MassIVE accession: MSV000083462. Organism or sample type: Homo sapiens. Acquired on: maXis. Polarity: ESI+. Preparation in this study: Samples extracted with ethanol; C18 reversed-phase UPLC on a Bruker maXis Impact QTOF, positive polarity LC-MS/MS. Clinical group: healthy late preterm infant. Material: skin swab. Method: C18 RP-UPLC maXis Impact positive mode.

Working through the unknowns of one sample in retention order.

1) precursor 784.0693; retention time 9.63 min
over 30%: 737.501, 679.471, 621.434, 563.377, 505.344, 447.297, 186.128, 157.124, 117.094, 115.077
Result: By mass alone: 157.124 C9H17O2+, 115.077 C6H11O2+. Formula: undetermined. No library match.

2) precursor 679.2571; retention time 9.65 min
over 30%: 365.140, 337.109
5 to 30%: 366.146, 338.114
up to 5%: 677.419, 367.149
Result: Tentative formulas, best first: C33H43O15+ 0.26; C31H44NaO15+ 0.10. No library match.

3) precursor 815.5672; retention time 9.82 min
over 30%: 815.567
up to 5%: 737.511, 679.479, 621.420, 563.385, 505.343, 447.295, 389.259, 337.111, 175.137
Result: Ion formula probably C46H81NaO8P+. This ion alone may not settle the call.

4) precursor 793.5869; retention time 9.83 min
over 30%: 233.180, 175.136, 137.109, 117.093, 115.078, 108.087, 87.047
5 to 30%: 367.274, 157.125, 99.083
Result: By mass alone: 137.109 C8H13N2+, 117.093 C6H13O2+. Formula: undetermined. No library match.

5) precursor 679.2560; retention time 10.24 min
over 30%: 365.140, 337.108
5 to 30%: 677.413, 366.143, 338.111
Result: Tentative formulas, best first: C31H44NaO15+ 0.15. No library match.

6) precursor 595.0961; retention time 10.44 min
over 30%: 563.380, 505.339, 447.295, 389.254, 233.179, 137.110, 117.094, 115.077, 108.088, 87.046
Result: By mass alone: 115.077 C6H11O2+. Formula: undetermined. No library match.

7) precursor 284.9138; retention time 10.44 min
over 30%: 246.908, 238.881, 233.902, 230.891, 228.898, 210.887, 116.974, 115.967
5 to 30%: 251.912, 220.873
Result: Reads as inorganic or metal-containing ion.

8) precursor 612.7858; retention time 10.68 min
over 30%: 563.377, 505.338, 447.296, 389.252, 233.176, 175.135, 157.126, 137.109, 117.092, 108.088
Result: By mass alone: 137.109 C8H13N2+. Formula: undetermined. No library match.

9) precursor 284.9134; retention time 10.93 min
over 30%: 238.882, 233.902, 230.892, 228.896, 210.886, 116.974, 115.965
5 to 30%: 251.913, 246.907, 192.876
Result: Reads as inorganic or metal-containing ion.

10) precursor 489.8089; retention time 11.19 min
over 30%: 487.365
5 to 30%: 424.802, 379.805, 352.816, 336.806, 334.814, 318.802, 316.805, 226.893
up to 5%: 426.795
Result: Reads as inorganic or metal-containing ion.

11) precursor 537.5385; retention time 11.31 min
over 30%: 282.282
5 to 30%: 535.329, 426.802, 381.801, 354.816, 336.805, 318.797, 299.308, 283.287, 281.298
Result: Main product ions: 299.308 C18H39N2O+, 282.282 C18H36NO+, 281.298 C18H37N2+. Tentatively N-[2-(hexadecanoylamino)ethyl]hexadecanamide, CCCCCCCCCCCCCCCC(=O)NCCNC(=O)CCCCCCCCCCCCCCC or a related isomer (C34H68N2O2, [M+H]+).
Candidates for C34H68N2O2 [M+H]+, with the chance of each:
  N-[2-(hexadecanoylamino)ethyl]hexadecanamide, CCCCCCCCCCCCCCCC(=O)NCCNC(=O)CCCCCCCCCCCCCCC 0.65
  none of these 0.35

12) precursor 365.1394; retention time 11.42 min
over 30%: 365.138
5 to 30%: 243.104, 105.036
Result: Ion formula probably C20H22NaO5+. A better scan would help confirm this.

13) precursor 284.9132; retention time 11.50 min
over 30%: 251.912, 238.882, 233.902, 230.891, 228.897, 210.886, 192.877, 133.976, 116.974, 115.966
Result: Reads as inorganic or metal-containing ion.

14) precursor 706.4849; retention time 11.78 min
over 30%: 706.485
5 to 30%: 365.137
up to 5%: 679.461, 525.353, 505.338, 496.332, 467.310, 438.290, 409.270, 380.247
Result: Tentative formulas, best first: C40H69NO7P+ 0.19. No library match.

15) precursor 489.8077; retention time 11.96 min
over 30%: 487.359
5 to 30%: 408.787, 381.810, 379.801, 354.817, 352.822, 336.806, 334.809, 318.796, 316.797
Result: Reads as inorganic or metal-containing ion.

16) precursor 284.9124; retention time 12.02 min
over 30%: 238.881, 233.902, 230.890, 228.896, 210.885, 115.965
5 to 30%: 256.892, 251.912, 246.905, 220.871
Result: Reads as inorganic or metal-containing ion.

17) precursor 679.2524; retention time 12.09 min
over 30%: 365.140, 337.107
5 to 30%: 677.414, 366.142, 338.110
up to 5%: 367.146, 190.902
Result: Tentative formulas, best first: C40H39O10+ 0.23; C38H40NaO10+ 0.11. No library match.

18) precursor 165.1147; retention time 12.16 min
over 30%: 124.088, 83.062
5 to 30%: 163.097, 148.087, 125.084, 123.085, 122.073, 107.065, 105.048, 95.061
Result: Assigned ions: 124.088 C6H10N3+, 83.062 C4H7N2+. Ion formula probably C8H13N4+.

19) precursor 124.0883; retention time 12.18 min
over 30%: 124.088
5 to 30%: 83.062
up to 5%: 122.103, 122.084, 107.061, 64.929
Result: Neutral losses: NH3 to 107.061. Peaks explained: 107.061 C6H7N2+, 83.062 C4H7N2+. Ion formula probably C6H10N3+.

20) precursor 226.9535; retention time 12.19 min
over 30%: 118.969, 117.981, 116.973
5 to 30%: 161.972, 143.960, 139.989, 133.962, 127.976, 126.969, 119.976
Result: Reads as inorganic or metal-containing ion.

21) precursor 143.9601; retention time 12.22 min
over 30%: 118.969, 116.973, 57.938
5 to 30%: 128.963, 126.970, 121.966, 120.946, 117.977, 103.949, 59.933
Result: Reads as inorganic or metal-containing ion.

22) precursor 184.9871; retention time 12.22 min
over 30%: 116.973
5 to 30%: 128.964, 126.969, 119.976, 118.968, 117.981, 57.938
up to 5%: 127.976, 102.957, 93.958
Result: Reads as inorganic or metal-containing ion.

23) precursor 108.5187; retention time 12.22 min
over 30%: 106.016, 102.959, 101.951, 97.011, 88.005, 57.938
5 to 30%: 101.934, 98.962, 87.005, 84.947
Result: Reads as inorganic or metal-containing ion. A better scan would help confirm this.

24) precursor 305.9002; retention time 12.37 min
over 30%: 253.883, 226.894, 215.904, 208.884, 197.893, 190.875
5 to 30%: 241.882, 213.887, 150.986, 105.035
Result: Reads as inorganic or metal-containing ion.

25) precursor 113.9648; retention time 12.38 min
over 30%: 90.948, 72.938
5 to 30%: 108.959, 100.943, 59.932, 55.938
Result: Reads as inorganic or metal-containing ion.

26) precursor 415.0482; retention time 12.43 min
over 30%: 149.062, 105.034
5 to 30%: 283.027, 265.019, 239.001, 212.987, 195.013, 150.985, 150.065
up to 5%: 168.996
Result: Tentative formulas, best first: C18H16NaO8S+ 0.09. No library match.

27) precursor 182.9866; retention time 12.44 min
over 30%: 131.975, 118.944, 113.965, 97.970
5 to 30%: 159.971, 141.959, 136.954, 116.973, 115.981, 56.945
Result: Reads as inorganic or metal-containing ion.

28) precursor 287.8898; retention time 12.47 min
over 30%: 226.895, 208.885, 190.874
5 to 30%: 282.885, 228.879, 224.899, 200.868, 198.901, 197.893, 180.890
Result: Reads as inorganic or metal-containing ion.

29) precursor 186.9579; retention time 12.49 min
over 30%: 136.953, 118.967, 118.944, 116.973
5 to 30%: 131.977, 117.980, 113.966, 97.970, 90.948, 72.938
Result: Reads as inorganic or metal-containing ion.
